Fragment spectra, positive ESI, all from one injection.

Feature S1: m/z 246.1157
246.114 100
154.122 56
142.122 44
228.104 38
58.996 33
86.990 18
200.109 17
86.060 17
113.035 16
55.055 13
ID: By mass alone: 86.060 C4H8NO+, 55.055 C4H7+. No formula scored well. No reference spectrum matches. Observed at 154 s.

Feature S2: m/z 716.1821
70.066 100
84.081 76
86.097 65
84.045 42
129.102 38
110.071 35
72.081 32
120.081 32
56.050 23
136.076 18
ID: By mass alone: 120.081 C8H10N+, 110.071 C5H8N3+, 86.097 C5H12N+, 84.081 C5H10N+, 84.045 C4H6NO+, 72.081 C4H10N+, 70.066 C4H8N+, 56.050 C3H6N+. Often a marker: 120.081 (phenylalanine immonium), 110.071 (histidine immonium), 86.097 (leucine or isoleucine immonium); isomers are possible. No formula scored well. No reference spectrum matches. Observed at 152 s.

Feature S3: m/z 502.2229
179.048 100 C5H11N2O3S+
76.022 88 C2H6NS+
308.090 81
70.066 70 C4H8N+
86.097 68 C5H12N+
84.045 48 C4H6NO+
84.081 47 C5H10N+
162.022 46
67.055 38 C5H7+
117.070 32 C9H9+
ID: Ion formula probably C22H36N3O8S+. Observed at 145 s.

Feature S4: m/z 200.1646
81.070 100 C6H9+ (C5H13NO2 lost)
95.086 83 C7H11+ (C4H11NO2 lost)
69.070 51 C5H9+ (C6H13NO2 lost)
55.055 50 C4H7+ (C7H15NO2 lost)
83.086 47 C6H11+ (C5H11NO2 lost)
67.055 46 C5H7+ (C6H15NO2 lost)
163.148 32
85.065 31 C5H9O+ (C6H13NO lost)
97.101 28 C7H13+ (C4H9NO2 lost)
107.086 26 C8H11+ (C3H11NO2 lost)
ID: C11H22NO2+; most likely C11H18O2 as [M+NH4]+. No structure assigned. Observed at 152 s.

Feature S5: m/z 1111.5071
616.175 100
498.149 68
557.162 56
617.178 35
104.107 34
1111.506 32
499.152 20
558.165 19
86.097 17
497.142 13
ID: By mass alone: 104.107 C5H14NO+, 86.097 C5H12N+. Often a marker: 104.107 (choline); isomers are possible. No formula scored well. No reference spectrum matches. Observed at 177 s.

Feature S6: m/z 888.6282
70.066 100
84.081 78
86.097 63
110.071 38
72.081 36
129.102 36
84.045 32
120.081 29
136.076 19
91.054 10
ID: By mass alone: 120.081 C8H10N+, 110.071 C5H8N3+, 91.054 C7H7+, 86.097 C5H12N+, 84.081 C5H10N+, 84.045 C4H6NO+, 72.081 C4H10N+, 70.066 C4H8N+. Often a marker: 120.081 (phenylalanine immonium), 110.071 (histidine immonium), 86.097 (leucine or isoleucine immonium); isomers are possible. No formula scored well. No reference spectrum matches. Observed at 148 s.

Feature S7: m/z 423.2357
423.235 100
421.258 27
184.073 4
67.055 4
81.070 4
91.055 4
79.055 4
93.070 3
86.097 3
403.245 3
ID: By mass alone: 93.070 C7H9+, 91.055 C7H7+, 86.097 C5H12N+, 81.070 C6H9+, 79.055 C6H7+, 67.055 C5H7+. No formula scored well. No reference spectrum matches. Observed at 156 s.

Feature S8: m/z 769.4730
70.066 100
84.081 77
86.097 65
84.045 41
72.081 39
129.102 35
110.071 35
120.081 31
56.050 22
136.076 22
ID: By mass alone: 120.081 C8H10N+, 110.071 C5H8N3+, 86.097 C5H12N+, 84.081 C5H10N+, 84.045 C4H6NO+, 72.081 C4H10N+, 70.066 C4H8N+, 56.050 C3H6N+. Often a marker: 120.081 (phenylalanine immonium), 110.071 (histidine immonium), 86.097 (leucine or isoleucine immonium); isomers are possible. No formula scored well. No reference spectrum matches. Observed at 151 s.

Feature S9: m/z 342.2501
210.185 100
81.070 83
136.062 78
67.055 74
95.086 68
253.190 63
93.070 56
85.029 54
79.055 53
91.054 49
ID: By mass alone: 95.086 C7H11+, 93.070 C7H9+, 91.054 C7H7+, 85.029 C4H5O2+, 81.070 C6H9+, 79.055 C6H7+, 67.055 C5H7+. Often a marker: 91.054 (benzyl or tropylium); isomers are possible. No formula scored well. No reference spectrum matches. Observed at 147 s.

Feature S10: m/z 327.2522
81.070 100 C6H9+
67.055 71 C5H7+
95.086 68 C7H11+
93.070 51 C7H9+
79.055 45 C6H7+
69.070 45 C5H9+
277.216 42 C18H29O2+ (CH6O2 lost)
55.055 41 C4H7+
91.055 41 C7H7+
109.101 40 C8H13+
ID: C19H35O4+; most likely C19H34O4 as [M+H]+. No structure assigned. Class: Fatty Acyls. Observed at 167 s.

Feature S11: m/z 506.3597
104.107 100 C5H14NO+
365.267 38
86.097 36 C5H12N+
184.073 33 C5H15NO4P+
125.000 22 C2H6O4P+
81.070 18 C6H9+
67.055 17 C5H7+
506.359 17 precursor
95.086 15 C7H11+
60.081 13 C3H10N+
ID: Probably LPC O-18:2, C26H52NO6P, as [M+H]+. Observed at 176 s.

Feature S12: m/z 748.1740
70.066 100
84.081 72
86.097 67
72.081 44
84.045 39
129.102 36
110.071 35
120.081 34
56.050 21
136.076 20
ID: By mass alone: 120.081 C8H10N+, 110.071 C5H8N3+, 86.097 C5H12N+, 84.081 C5H10N+, 84.045 C4H6NO+, 72.081 C4H10N+, 70.066 C4H8N+, 56.050 C3H6N+. Often a marker: 120.081 (phenylalanine immonium), 110.071 (histidine immonium), 86.097 (leucine or isoleucine immonium); isomers are possible. No formula scored well. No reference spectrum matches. Observed at 151 s.

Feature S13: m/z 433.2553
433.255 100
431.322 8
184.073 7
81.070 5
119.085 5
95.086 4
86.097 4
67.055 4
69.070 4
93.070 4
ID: By mass alone: 119.085 C9H11+, 95.086 C7H11+, 93.070 C7H9+, 86.097 C5H12N+, 81.070 C6H9+, 69.070 C5H9+, 67.055 C5H7+. No formula scored well. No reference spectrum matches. Observed at 171 s.

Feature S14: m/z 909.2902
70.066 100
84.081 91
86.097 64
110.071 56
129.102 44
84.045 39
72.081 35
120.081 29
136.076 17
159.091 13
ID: By mass alone: 159.091 C10H11N2+, 120.081 C8H10N+, 110.071 C5H8N3+, 86.097 C5H12N+, 84.081 C5H10N+, 84.045 C4H6NO+, 72.081 C4H10N+, 70.066 C4H8N+. Often a marker: 120.081 (phenylalanine immonium), 110.071 (histidine immonium), 86.097 (leucine or isoleucine immonium); isomers are possible. No formula scored well. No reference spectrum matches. Observed at 147 s.

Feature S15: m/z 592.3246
184.073 100 C5H15NO4P+
104.107 72 C5H14NO+
86.097 55 C5H12N+
125.000 27 C2H6O4P+
592.323 15 precursor
60.081 14 C3H10N+
70.066 10 C4H8N+
84.081 8 C5H10N+
71.073 6
185.077 5
ID: [M+H]+ of C28H50NO10P; a weak lead is 2-(prostaglandin H2)-glycero-3-phosphocholine, CCCCCC(O)C=CC1C2CC(OO2)C1CC=CCCCC(=O)OC(CO)COP(=O)([O-])OCC[N+](C)(C)C or something close to it. Class: Fatty Acyls. Observed at 153 s.
Candidates for C28H50NO10P [M+H]+, with the chance of each: 2-(prostaglandin H2)-glycero-3-phosphocholine, CCCCCC(O)C=CC1C2CC(OO2)C1CC=CCCCC(=O)OC(CO)COP(=O)([O-])OCC[N+](C)(C)C, p=0.17; 2-(prostaglandin E2)-glycero-3-phosphocholine, CCCCCC(O)C=CC1C(O)CC(=O)C1CC=CCCCC(=O)OC(CO)COP(=O)([O-])OCC[N+](C)(C)C, p=0.12; none of these, p=0.71

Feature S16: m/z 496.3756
184.073 100 C5H15NO4P+
104.107 88 C5H14NO+
86.097 43 C5H12N+
62.061 34 C2H8NO+
125.000 28 C2H6O4P+
98.984 23 H4O4P+
57.071 22 C4H9+
322.346 16 C22H44N+ (C3H11O6P lost)
313.273 15 C19H37O3+ (C6H18NO3P lost)
75.045 15 C3H7O2+
ID: Tentatively the lipid LPC O-17:0 (C25H54NO6P, [M+H]+). Observed at 193 s.

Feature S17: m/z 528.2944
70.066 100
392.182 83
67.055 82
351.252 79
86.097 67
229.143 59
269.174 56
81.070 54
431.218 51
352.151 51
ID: By mass alone: 86.097 C5H12N+, 81.070 C6H9+, 70.066 C4H8N+, 67.055 C5H7+. Often a marker: 70.066 (proline immonium); isomers are possible. No formula scored well. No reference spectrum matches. Observed at 146 s.

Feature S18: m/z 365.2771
365.276 100 precursor
126.053 28 C4H9NNaO2+
307.271 24 C17H36N2NaO+ (C2H2O2 lost)
262.214 18 C15H29NNaO+ (C4H9NO2 lost)
240.232 18 C15H30NO+ (C4H8NNaO2 lost)
81.070 8 C6H9+
67.055 7 C5H7+
71.086 7 C5H11+
91.055 7 C7H7+
93.070 6 C7H9+
ID: Likely Lauramidopropyl betaine, CCCCCCCCCCCC(=O)NCCC[N+](C)(C)CC(=O)[O-] or a close isomer (C19H38N2O3, [M+Na]+). Observed at 162 s.
Candidates for C19H38N2O3 [M+Na]+, with the chance of each: Lauramidopropyl betaine, CCCCCCCCCCCC(=O)NCCC[N+](C)(C)CC(=O)[O-], p=0.88; none of these, p=0.12

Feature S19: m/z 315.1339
121.065 100 C8H9O+ (C9H10N2O3 lost)
101.060 97 C5H9O2+
111.044 91 C6H7O2+
55.055 87 C4H7+
181.086 71 C10H13O3+ (C7H6N2O lost)
83.050 60 C5H7O+
227.117 53 C14H15N2O+ (C3H4O3 lost)
129.055 49 C6H9O3+ (C11H10N2O lost)
189.163 45
117.070 42 C9H9+ (C8H10N2O4 lost)
ID: C17H19N2O4+; most likely C17H18N2O4 as [M+H]+. No structure assigned. This scan alone may not settle the call. Observed at 150 s.
Candidates for C17H18N2O4 [M+H]+, with the chance of each: C=CC1=C(C)C(=O)NC1=Cc1[nH]c(C=O)c(CCC(=O)O)c1C, p=0.20; C=CC1=C(C)C(=Cc2[nH]c(C=O)c(CCC(=O)O)c2C)NC1=O, p=0.04; none of these, p=0.76

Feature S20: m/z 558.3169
104.107 100 C5H14NO+
184.073 94 C5H15NO4P+
86.097 54 C5H12N+
125.000 26 C2H6O4P+
60.081 15 C3H10N+
558.318 15 precursor
542.324 10
499.242 8
98.985 8 H4O4P+
71.073 7
ID: Tentatively the lipid LPC 20:5;O (C28H48NO8P, [M+H]+). Observed at 163 s.

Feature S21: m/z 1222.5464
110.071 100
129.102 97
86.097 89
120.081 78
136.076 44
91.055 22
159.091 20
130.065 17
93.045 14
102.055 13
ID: By mass alone: 159.091 C10H11N2+, 130.065 C9H8N+, 120.081 C8H10N+, 110.071 C5H8N3+, 102.055 C4H8NO2+, 93.045 C5H5N2+, 91.055 C7H7+, 86.097 C5H12N+. Often a marker: 159.091 (tryptophan immonium), 130.065 (indole methylene), 120.081 (phenylalanine immonium); isomers are possible. No formula scored well. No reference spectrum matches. Observed at 149 s.

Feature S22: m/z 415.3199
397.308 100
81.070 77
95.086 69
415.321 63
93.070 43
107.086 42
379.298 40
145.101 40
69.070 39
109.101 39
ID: By mass alone: 145.101 C11H13+, 109.101 C8H13+, 107.086 C8H11+, 95.086 C7H11+, 93.070 C7H9+, 81.070 C6H9+, 69.070 C5H9+. No formula scored well. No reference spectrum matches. Observed at 191 s.

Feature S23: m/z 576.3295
184.073 100 C5H15NO4P+
104.107 88 C5H14NO+
86.097 54 C5H12N+
125.000 28 C2H6O4P+
60.081 16 C3H10N+
576.329 9 precursor
558.318 7 C28H49NO8P+ (H2O lost)
71.073 6
185.077 5
98.984 5 H4O4P+
ID: C28H51NO9P+; most likely C28H50NO9P as [M+H]+. No structure assigned. Class: Glycerophospholipids. Observed at 159 s.

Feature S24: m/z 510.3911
104.107 100 C5H14NO+
86.097 32 C5H12N+
510.392 27 precursor
184.073 23 C5H15NO4P+
125.000 21 C2H6O4P+
60.081 12 C3H10N+
105.110 5
98.984 5 H4O4P+
71.074 4
ID: C26H57NO6P+; most likely C26H56NO6P as [M+H]+. No structure assigned. Class: Glycerophospholipids. Observed at 185 s.

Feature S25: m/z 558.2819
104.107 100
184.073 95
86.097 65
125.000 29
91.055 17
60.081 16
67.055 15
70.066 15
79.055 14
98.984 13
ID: By mass alone: 104.107 C5H14NO+, 91.055 C7H7+, 86.097 C5H12N+, 79.055 C6H7+, 70.066 C4H8N+, 67.055 C5H7+, 60.081 C3H10N+. Often a marker: 104.107 (choline), 91.055 (benzyl or tropylium); isomers are possible. No formula scored well. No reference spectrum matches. Observed at 158 s.

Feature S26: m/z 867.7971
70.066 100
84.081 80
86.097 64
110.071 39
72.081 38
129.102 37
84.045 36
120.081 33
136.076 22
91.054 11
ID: By mass alone: 120.081 C8H10N+, 110.071 C5H8N3+, 91.054 C7H7+, 86.097 C5H12N+, 84.081 C5H10N+, 84.045 C4H6NO+, 72.081 C4H10N+, 70.066 C4H8N+. Often a marker: 120.081 (phenylalanine immonium), 110.071 (histidine immonium), 86.097 (leucine or isoleucine immonium); isomers are possible. No formula scored well. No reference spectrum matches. Observed at 150 s.

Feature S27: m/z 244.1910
198.185 100 C12H24NO+ (CH2O2 lost)
112.051 59
113.035 56
55.055 54 C4H7+ (C9H19NO3 lost)
81.070 51 C6H9+ (C7H17NO3 lost)
97.101 45 C7H13+ (C6H13NO3 lost)
125.096 41 C8H13O+ (C5H13NO2 lost)
83.086 39 C6H11+ (C7H15NO3 lost)
95.086 38 C7H11+ (C6H15NO3 lost)
86.097 36 C5H12N+ (C8H14O3 lost)
ID: Ion formula probably C13H26NO3+. Observed at 147 s.

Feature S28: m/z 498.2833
184.073 100 C5H15NO4P+
104.107 91 C5H14NO+
86.097 44 C5H12N+
125.000 25 C2H6O4P+
496.338 21
60.081 12 C3H10N+
313.272 9
185.077 7
105.110 7
478.328 6
ID: Tentatively the lipid LPS 16:0 (C22H44NO9P, [M+H]+). This scan alone may not settle the call. Observed at 181 s.

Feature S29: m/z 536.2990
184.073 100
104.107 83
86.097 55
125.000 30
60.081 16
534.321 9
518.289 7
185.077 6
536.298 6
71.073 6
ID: Tentative formulas, best first: C25H47NO9P+ (score 0.64, explains 86%). Top candidate: [M+H]+ of C25H46NO9P. Assuming C25H47NO9P+: assigned ions: 518.289 C25H45NO8P+, 184.073 C5H15NO4P+, 125.000 C2H6O4P+, 104.107 C5H14NO+, 86.097 C5H12N+, 60.081 C3H10N+. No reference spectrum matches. Observed at 156 s.

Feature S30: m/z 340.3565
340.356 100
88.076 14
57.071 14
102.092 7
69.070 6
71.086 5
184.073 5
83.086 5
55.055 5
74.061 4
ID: Tentative formulas, best first: C22H46NO+ (score 0.78, explains 88%). Top candidate: [M+H]+ of C22H45NO. Assuming C22H46NO+: peaks explained: 102.092 C5H12NO+, 88.076 C4H10NO+, 83.086 C6H11+, 74.061 C3H8NO+, 71.086 C5H11+, 69.070 C5H9+, 57.071 C4H9+, 55.055 C4H7+. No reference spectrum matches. Observed at 223 s.

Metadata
Organism: Mus musculus
Mass spectrometer: Q Exactive Plus
Study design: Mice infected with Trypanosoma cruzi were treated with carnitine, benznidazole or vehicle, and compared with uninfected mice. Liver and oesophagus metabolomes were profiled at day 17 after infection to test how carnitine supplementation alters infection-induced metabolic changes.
Sample metadata: treatment: infected, carnitine; time: 17 days after infection; material: oesophagus; health: acute Chagas disease; strain: C3H/HeJ; method: C8 column, positive mode, Q Exactive Plus
Study: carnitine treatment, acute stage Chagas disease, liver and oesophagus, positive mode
